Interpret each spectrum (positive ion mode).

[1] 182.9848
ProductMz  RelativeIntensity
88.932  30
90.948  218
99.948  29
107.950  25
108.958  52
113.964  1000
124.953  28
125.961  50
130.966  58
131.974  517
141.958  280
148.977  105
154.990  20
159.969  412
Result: Probably not a sample metabolite as such: iron adduct ion, FeC5H7N2O2+. Elutes at 159 s.

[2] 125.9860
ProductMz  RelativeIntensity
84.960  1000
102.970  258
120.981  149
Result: Probably not a sample metabolite as such: calcium adduct ion, CaC3H4NO2+. Elutes at 169 s.

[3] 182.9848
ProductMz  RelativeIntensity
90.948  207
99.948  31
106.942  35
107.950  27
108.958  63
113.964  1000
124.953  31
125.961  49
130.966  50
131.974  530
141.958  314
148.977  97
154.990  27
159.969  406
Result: Probably not a sample metabolite as such: iron adduct ion, FeC5H7N2O2+. Elutes at 182 s.

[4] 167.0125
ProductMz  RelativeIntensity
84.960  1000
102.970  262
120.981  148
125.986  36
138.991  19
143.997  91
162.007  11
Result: Reads as inorganic or metal-containing ion. Elutes at 166 s.

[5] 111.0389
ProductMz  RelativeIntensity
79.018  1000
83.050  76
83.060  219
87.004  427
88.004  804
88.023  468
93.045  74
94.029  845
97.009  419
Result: Unassigned. Elutes at 161 s.

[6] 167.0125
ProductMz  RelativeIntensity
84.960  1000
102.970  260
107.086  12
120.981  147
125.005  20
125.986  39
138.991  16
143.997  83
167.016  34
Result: Reads as inorganic or metal-containing ion. Elutes at 149 s.

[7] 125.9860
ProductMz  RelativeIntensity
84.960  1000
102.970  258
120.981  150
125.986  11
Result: Probably not a sample metabolite as such: calcium adduct ion, CaC3H4NO2+. Elutes at 180 s.

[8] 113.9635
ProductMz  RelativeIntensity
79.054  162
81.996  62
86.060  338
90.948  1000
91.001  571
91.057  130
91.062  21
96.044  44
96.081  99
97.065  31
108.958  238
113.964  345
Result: Unknown. Elutes at 191 s.

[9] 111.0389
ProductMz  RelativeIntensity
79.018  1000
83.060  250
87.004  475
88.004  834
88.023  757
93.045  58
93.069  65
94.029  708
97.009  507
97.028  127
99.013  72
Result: Not annotated. Elutes at 179 s.

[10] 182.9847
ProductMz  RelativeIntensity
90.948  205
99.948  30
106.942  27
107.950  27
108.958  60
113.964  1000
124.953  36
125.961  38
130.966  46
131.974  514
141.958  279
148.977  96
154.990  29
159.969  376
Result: Reads as inorganic or metal-containing ion. Elutes at 187 s.

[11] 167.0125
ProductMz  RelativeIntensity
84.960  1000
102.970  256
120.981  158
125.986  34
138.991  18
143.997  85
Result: Reads as inorganic or metal-containing ion. Elutes at 184 s.

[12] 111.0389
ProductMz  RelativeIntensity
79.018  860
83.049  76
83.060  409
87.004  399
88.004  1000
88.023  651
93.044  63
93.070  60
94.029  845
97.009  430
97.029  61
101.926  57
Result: No confident match or formula. Elutes at 192 s.

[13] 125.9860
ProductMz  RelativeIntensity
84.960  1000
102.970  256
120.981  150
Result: Probably not a sample metabolite as such: calcium adduct ion, CaC3H4NO2+. Elutes at 157 s.

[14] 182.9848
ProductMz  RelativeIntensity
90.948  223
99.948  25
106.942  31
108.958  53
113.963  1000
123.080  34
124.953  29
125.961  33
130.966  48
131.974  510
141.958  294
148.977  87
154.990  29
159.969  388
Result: Reads as inorganic or metal-containing ion. Elutes at 175 s.

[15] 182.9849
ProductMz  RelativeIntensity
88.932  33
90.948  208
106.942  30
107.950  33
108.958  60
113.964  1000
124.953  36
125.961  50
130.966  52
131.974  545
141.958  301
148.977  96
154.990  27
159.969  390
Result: Probably not a sample metabolite as such: iron adduct ion, FeC5H7N2O2+. Elutes at 152 s.

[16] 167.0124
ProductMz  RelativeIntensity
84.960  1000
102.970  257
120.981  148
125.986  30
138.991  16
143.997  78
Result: Reads as inorganic or metal-containing ion. Elutes at 172 s.

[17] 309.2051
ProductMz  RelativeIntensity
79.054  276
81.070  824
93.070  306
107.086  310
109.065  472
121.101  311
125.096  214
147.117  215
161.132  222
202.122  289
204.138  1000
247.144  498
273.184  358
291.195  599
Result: Ion formula C18H29O4+; adduct and structure open. Elutes at 180 s.
Peak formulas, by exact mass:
79.054 C6H7+
81.070 C6H9+
93.070 C7H9+
107.086 C8H11+
109.065 C7H9O+
121.101 C9H13+
125.096 C8H13O+
147.117 C11H15+
161.132 C12H17+
273.184 C18H25O2+
291.195 C18H27O3+

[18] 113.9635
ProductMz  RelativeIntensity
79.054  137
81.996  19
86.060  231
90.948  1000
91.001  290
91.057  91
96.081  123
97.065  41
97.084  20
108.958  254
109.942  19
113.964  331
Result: Unassigned. Elutes at 167 s.

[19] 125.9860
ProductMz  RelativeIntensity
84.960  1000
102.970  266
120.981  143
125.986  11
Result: Probably not a sample metabolite as such: calcium adduct ion, CaC3H4NO2+. Elutes at 192 s.

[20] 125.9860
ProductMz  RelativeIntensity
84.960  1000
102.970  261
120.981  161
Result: Probably not a sample metabolite as such: calcium adduct ion, CaC3H4NO2+. Elutes at 174 s.

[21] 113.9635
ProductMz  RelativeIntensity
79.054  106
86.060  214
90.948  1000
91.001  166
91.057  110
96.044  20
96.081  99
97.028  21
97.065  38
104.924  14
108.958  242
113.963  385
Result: Unassigned. Elutes at 149 s.

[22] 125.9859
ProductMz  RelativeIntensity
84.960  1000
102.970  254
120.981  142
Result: Probably not a sample metabolite as such: calcium adduct ion, CaC3H4NO2+. Elutes at 186 s.

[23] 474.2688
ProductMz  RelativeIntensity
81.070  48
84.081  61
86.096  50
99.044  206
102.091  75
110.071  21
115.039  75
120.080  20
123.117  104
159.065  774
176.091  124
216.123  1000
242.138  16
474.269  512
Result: Ion formula probably C23H40NO9+. A better scan would help confirm this. Elutes at 153 s.
Peak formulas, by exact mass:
81.070 C6H9+
84.081 C5H10N+
86.096 C5H12N+
99.044 C5H7O2+
102.091 C5H12NO+
115.039 C5H7O3+
123.117 C9H15+
159.065 C7H11O4+
176.091 C7H14NO4+
216.123 C10H18NO4+
474.269 precursor

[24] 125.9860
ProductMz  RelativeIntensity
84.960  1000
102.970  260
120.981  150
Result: Probably not a sample metabolite as such: calcium adduct ion, CaC3H4NO2+. Elutes at 151 s.

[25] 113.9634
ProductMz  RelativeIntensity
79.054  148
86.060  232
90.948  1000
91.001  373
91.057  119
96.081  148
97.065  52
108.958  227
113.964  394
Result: No annotation. Elutes at 183 s.

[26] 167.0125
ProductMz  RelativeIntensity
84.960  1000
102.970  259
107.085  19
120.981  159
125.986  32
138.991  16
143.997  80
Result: Reads as inorganic or metal-containing ion. Elutes at 161 s.

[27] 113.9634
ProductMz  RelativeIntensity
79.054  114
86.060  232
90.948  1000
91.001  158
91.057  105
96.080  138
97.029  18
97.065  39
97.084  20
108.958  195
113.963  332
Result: Not annotated. Elutes at 159 s.

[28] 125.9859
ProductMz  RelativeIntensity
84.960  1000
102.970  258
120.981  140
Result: Probably not a sample metabolite as such: calcium adduct ion, CaC3H4NO2+. Elutes at 145 s.

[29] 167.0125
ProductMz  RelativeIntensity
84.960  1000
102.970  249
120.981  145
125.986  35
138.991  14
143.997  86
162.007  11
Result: Reads as inorganic or metal-containing ion. Elutes at 190 s.

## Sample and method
Organism: Homo sapiens
Acquired on: Q Exactive
Study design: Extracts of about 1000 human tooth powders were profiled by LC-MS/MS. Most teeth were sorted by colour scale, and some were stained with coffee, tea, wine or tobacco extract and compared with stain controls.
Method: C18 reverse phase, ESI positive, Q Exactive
Clinical group: no disease reported
Extract: methanol-water (1:1)
Material: tooth powder
Dataset: phase2 1000 teeth
